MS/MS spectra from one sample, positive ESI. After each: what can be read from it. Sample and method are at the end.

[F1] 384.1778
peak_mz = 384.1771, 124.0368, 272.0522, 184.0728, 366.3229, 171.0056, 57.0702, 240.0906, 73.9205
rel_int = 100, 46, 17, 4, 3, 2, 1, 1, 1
assignment = C20H27NNaO5+ precursor, C4H7NNaO2+, C12H11NNaO5+ (loss of C8H16), C10H11NNaO+, -, -, -, -, -
Which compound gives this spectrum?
Best ion formula, uncertain: C20H27NNaO5+. Another ion of the same compound would help confirm this. Confidence 0.81. Retention 14.7 min.

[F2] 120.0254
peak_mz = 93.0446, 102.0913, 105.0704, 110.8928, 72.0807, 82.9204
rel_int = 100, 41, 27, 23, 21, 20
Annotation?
Unassigned. Retention 14.7 min.

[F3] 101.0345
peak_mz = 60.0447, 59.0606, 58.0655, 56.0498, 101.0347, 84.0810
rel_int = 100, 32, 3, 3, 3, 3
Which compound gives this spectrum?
Best ion formula, uncertain: C3H5N2O2+. Some main peaks are unassigned, so the spectrum may be mixed. Retention 14.7 min.

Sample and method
Organism or sample type: Homo sapiens
Sample metadata: method: LC-MS/MS positive, data-dependent MS2 setting IE1; material: serum (reference material SRM 909c)
Dataset: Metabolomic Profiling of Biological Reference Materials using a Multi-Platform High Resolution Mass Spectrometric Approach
Tags: Metabolomics, Biofluid
MassIVE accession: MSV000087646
